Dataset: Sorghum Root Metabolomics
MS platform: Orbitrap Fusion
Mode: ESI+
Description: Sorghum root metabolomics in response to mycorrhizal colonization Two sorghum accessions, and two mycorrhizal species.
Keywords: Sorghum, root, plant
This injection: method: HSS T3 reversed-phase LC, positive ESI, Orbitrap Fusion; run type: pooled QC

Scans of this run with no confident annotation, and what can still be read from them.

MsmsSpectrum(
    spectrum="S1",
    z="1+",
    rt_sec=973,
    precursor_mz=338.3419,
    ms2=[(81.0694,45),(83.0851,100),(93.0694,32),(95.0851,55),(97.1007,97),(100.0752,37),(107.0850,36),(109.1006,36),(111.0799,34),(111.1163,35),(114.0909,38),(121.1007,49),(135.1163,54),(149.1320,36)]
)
Ion C22H44NO+, likely [M+H]+ of C22H43NO; structure open.
Peaks: 149.1320 C11H17+; 135.1163 C10H15+; 121.1007 C9H13+; 114.0909 C6H12NO+; 111.1163 C8H15+; 111.0799 C7H11O+; 109.1006 C8H13+; 107.0850 C8H11+; 100.0752 C5H10NO+; 97.1007 C7H13+; 95.0851 C7H11+; 93.0694 C7H9+; 83.0851 C6H11+; 81.0694 C6H9+

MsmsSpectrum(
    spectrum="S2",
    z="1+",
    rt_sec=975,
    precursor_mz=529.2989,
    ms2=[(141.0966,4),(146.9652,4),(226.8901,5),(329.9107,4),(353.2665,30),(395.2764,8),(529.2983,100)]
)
Ion C25H46NaO10+, likely [M+Na]+ of C25H46O10; structure open. A better scan would help confirm this.
Peaks: 529.2983 C25H46NaO10+ precursor; 395.2764 C21H40NaO5+; 353.2665 C21H37O4+

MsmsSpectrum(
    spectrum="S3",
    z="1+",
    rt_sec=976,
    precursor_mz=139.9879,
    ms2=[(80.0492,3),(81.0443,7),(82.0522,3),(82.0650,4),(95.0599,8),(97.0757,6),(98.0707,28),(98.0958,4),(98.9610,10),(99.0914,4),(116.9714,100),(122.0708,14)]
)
No formula scored well. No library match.

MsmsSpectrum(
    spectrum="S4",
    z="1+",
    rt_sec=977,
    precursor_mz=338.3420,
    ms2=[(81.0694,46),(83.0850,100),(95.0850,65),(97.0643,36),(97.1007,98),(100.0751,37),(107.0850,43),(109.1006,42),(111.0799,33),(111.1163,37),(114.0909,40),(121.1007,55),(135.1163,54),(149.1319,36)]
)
Ion C22H44NO+, likely [M+H]+ of C22H43NO; structure open.
Peaks: 149.1319 C11H17+; 135.1163 C10H15+; 121.1007 C9H13+; 114.0909 C6H12NO+; 111.1163 C8H15+; 111.0799 C7H11O+; 109.1006 C8H13+; 107.0850 C8H11+; 100.0751 C5H10NO+; 97.1007 C7H13+; 97.0643 C6H9O+; 95.0850 C7H11+; 83.0850 C6H11+; 81.0694 C6H9+

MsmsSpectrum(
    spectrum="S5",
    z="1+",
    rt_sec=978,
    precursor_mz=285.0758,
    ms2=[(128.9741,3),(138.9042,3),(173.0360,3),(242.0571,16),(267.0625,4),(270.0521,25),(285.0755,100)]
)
[M+H]+ of C16H12O5; a weak lead is Acacetin, COc1ccc(-c2cc(=O)c3c(O)cc(O)cc3o2)cc1 or something close to it.
Structure candidates for C16H12O5 [M+H]+, most likely first: Acacetin, COc1ccc(-c2cc(=O)c3c(O)cc(O)cc3o2)cc1: 0.21; Genkwanin, COc1cc(O)c2c(=O)cc(-c3ccc(O)cc3)oc2c1: 0.08; none of these: 0.71
Peaks: 285.0755 C16H13O5+ precursor; 270.0521 C15H10O5+•; 242.0571 C14H10O4+•

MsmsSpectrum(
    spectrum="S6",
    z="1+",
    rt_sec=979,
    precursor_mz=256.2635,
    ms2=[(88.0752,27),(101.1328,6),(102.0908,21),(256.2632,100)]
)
[M+H]+ of C16H33NO; a weak lead is Palmitamide, CCCCCCCCCCCCCCCC(N)=O or something close to it.
Structure candidates for C16H33NO [M+H]+, most likely first: Palmitamide, CCCCCCCCCCCCCCCC(N)=O: 0.36; N-(12-methyltridecyl)acetamide, CC(=O)NCCCCCCCCCCCC(C)C: 0.04; N-tetradecylacetamide, CCCCCCCCCCCCCCNC(C)=O: 0.03; none of these: 0.57
Peaks: 256.2632 C16H34NO+ precursor; 102.0908 C5H12NO+; 101.1328 C7H17+; 88.0752 C4H10NO+

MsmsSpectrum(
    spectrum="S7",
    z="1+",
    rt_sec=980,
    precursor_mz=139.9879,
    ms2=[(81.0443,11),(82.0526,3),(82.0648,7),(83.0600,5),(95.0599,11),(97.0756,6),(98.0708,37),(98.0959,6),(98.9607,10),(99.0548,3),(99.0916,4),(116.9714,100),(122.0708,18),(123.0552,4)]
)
No formula scored well. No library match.

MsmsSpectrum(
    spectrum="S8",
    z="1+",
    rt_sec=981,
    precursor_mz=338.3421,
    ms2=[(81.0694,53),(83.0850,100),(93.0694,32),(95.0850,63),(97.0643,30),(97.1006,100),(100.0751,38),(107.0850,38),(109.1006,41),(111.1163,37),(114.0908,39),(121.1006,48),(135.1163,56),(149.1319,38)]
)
Ion C22H44NO+, likely [M+H]+ of C22H43NO; structure open. Likely class: Fatty Acyls.
Peaks: 149.1319 C11H17+; 135.1163 C10H15+; 121.1006 C9H13+; 114.0908 C6H12NO+; 111.1163 C8H15+; 109.1006 C8H13+; 107.0850 C8H11+; 100.0751 C5H10NO+; 97.1006 C7H13+; 97.0643 C6H9O+; 95.0850 C7H11+; 93.0694 C7H9+; 83.0850 C6H11+; 81.0694 C6H9+

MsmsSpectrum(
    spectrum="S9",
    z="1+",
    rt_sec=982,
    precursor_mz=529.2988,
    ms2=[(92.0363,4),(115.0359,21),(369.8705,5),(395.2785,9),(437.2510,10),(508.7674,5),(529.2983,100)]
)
Ion C25H46NaO10+, likely [M+Na]+ of C25H46O10; structure open. A better scan would help confirm this.
Peaks: 529.2983 C25H46NaO10+ precursor; 437.2510 C24H37O7+ (loss of CH9NaO3); 395.2785 C23H39O5+; 115.0359 C3H8NaO3+

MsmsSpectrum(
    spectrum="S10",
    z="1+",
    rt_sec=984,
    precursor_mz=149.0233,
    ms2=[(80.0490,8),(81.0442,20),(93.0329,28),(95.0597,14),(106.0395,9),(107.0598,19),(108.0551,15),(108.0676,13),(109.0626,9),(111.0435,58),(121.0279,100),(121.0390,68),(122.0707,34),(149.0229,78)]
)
Composition C8H5O3+; not identified further. Much of the strong signal is not assigned to this ion.

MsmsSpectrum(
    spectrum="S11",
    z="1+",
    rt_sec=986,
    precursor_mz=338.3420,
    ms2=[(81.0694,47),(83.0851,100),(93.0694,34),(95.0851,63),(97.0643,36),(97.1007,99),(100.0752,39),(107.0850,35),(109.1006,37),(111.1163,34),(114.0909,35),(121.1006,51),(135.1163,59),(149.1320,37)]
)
Ion C22H44NO+, likely [M+H]+ of C22H43NO; structure open.
Peaks: 149.1320 C11H17+; 135.1163 C10H15+; 121.1006 C9H13+; 114.0909 C6H12NO+; 111.1163 C8H15+; 109.1006 C8H13+; 107.0850 C8H11+; 100.0752 C5H10NO+; 97.1007 C7H13+; 97.0643 C6H9O+; 95.0851 C7H11+; 93.0694 C7H9+; 83.0851 C6H11+; 81.0694 C6H9+

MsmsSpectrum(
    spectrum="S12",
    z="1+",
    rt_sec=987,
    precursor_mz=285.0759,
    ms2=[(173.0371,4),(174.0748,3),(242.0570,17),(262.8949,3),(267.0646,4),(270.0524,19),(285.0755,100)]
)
Composition C16H13O5+; not identified further.

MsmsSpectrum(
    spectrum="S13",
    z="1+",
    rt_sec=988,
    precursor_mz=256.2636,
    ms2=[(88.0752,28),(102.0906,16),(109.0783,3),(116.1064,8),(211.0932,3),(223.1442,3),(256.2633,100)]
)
Likely Palmitamide, CCCCCCCCCCCCCCCC(N)=O or a close isomer (C16H33NO, [M+H]+).
Structure candidates for C16H33NO [M+H]+, most likely first: Palmitamide, CCCCCCCCCCCCCCCC(N)=O: 0.75; none of these: 0.25
Peaks: 256.2633 C16H34NO+ precursor; 116.1064 C6H14NO+; 102.0906 C5H12NO+; 88.0752 C4H10NO+

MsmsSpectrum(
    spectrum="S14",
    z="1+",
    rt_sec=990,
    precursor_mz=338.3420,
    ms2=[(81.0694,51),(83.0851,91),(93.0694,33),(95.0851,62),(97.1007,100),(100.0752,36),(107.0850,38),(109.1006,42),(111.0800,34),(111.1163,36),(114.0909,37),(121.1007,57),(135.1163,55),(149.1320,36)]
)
Ion C22H44NO+, likely [M+H]+ of C22H43NO; structure open. Likely class: Fatty Acyls.
Peaks: 149.1320 C11H17+; 135.1163 C10H15+; 121.1007 C9H13+; 114.0909 C6H12NO+; 111.1163 C8H15+; 111.0800 C7H11O+; 109.1006 C8H13+; 107.0850 C8H11+; 100.0752 C5H10NO+; 97.1007 C7H13+; 95.0851 C7H11+; 93.0694 C7H9+; 83.0851 C6H11+; 81.0694 C6H9+

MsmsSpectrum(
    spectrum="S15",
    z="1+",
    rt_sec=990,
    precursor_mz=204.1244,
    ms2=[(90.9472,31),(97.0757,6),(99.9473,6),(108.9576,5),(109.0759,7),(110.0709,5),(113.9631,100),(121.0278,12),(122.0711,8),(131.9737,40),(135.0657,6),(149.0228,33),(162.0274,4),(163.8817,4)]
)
Low-mass fragments fit 135.0657 C6H7N4+, 122.0711 C6H8N3+, 109.0759 C6H9N2+, 97.0757 C5H9N2+. No formula scored well. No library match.

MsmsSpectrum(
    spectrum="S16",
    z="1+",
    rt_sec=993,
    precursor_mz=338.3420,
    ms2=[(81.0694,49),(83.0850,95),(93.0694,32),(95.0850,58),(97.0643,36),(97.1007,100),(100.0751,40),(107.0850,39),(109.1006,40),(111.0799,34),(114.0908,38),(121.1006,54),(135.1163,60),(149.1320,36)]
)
Ion C22H44NO+, likely [M+H]+ of C22H43NO; structure open.
Peaks: 149.1320 C11H17+; 135.1163 C10H15+; 121.1006 C9H13+; 114.0908 C6H12NO+; 111.0799 C7H11O+; 109.1006 C8H13+; 107.0850 C8H11+; 100.0751 C5H10NO+; 97.1007 C7H13+; 97.0643 C6H9O+; 95.0850 C7H11+; 93.0694 C7H9+; 83.0850 C6H11+; 81.0694 C6H9+

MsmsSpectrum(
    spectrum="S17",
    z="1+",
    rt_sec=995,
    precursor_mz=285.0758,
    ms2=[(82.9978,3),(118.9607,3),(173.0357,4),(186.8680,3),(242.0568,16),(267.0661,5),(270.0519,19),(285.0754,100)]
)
[M+H]+ of C16H12O5; a weak lead is Acacetin, COc1ccc(-c2cc(=O)c3c(O)cc(O)cc3o2)cc1 or something close to it.
Structure candidates for C16H12O5 [M+H]+, most likely first: Acacetin, COc1ccc(-c2cc(=O)c3c(O)cc(O)cc3o2)cc1: 0.20; Genkwanin, COc1cc(O)c2c(=O)cc(-c3ccc(O)cc3)oc2c1: 0.08; none of these: 0.72
Peaks: 285.0754 C16H13O5+ precursor; 270.0519 C15H10O5+•; 242.0568 C14H10O4+•; 82.9978 H3O5+

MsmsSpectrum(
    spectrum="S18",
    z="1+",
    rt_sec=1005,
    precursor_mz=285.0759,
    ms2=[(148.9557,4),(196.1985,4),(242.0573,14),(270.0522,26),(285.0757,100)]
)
Composition C16H13O5+; not identified further.
Structure candidates for C16H13O5 [M]+, most likely first: 2-(3-hydroxy-4-methoxyphenyl)chromenylium-5,7-diol, COc1ccc(-c2ccc3c(O)cc(O)cc3[o+]2)cc1O: 0.26; 4-(7-hydroxy-5-methoxychromenylium-2-yl)benzene-1,2-diol, COc1cc(O)cc2[o+]c(-c3ccc(O)c(O)c3)ccc12: 0.05; none of these: 0.69
Peaks: 285.0757 C16H13O5+ precursor; 270.0522 C15H10O5+•; 242.0573 C14H10O4+•

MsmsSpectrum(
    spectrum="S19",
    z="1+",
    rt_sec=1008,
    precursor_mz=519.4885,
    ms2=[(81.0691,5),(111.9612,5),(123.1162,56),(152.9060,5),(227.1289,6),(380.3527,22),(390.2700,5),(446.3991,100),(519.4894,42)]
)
Ion C33H63N2O2+, likely [M+H]+ of C33H62N2O2; structure open.

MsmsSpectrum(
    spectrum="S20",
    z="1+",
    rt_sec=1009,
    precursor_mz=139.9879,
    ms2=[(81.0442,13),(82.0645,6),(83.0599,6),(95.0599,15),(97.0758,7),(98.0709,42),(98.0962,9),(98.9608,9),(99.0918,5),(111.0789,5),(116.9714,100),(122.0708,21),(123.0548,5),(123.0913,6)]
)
No formula scored well. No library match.

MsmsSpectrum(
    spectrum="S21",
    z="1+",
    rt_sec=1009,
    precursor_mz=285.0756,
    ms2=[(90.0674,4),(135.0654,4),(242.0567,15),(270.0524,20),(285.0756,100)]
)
Ion C16H13O5+, likely [M+H]+ of C16H12O5; structure open.

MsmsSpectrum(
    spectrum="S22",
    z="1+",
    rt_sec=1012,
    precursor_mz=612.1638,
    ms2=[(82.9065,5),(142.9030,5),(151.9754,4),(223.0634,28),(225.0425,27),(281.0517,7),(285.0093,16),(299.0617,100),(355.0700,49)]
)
Likely siloxane background ion.

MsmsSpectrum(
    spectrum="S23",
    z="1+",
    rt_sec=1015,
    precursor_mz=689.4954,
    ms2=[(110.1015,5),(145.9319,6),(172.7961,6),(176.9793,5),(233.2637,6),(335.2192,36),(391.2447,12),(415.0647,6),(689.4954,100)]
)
Tentative composition C39H70NaO8+. A better scan would help confirm this.

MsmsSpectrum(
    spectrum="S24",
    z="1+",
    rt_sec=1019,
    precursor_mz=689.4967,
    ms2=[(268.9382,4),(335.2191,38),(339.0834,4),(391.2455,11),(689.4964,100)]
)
Tentative composition C39H70NaO8+. A better scan would help confirm this.

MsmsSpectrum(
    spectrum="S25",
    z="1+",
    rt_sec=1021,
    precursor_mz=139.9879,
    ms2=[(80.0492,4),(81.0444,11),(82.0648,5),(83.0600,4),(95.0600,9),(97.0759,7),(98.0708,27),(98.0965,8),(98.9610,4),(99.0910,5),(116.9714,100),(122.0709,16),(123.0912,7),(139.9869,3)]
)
No formula scored well. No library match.

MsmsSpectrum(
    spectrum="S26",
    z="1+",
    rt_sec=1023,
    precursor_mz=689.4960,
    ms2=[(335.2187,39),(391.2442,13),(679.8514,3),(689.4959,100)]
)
Ion C39H70NaO8+, likely [M+Na]+ of C39H70O8; structure open. A better scan would help confirm this.
Peaks: 689.4959 C39H70NaO8+ precursor; 391.2442 C21H36NaO5+; 335.2187 C18H32NaO4+

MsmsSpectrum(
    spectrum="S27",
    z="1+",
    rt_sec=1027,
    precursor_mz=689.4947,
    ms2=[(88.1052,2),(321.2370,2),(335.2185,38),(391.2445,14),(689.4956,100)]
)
Ion C39H70NaO8+, likely [M+Na]+ of C39H70O8; structure open.
Peaks: 689.4956 C39H70NaO8+ precursor; 391.2445 C21H36NaO5+; 335.2185 C18H32NaO4+

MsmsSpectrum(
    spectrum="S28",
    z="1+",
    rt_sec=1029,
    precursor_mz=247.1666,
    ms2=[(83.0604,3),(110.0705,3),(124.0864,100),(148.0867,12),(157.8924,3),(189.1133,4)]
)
Tentative composition C12H19N6+.
Peaks: 189.1133 C10H13N4+ (loss of C2H6N2); 148.0867 C8H10N3+ (loss of C4H9N3); 124.0864 C6H10N3+

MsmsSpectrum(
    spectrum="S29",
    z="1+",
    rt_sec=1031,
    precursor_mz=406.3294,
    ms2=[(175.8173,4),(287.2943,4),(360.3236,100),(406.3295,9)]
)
Tentative composition C23H45NNaO3+.
